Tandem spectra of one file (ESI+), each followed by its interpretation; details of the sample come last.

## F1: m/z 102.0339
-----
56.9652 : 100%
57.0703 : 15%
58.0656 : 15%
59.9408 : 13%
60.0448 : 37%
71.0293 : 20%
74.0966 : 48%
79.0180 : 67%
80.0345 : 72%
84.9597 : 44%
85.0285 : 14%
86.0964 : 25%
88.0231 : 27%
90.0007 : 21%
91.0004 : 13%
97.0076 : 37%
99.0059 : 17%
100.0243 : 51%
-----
No annotation. It comes off at 0.2 min.

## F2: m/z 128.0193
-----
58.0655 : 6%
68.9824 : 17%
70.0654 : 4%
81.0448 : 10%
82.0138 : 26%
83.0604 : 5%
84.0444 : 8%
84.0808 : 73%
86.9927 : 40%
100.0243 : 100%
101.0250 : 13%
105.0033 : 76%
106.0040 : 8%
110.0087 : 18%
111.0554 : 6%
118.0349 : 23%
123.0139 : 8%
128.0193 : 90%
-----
Probably not a sample metabolite as such: magnesium adduct ion, MgC3H6NO3+. (p = 0.73). It comes off at 0.2 min.

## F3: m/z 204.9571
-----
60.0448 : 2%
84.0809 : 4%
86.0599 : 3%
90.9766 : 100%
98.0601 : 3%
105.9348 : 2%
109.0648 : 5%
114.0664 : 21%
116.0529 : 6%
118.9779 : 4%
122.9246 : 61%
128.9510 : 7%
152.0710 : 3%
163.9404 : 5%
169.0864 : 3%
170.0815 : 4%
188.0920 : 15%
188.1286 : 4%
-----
Likely inorganic or metal-containing ion. A better scan would help confirm this. (p = 0.78). It comes off at 0.2 min.

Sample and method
Organism: Homo sapiens
MS platform: Q Exactive
Material: stool
Clinical group: schizophrenia
Method: positive mode, Q Exactive
Data set: Schizophrenia and aging study
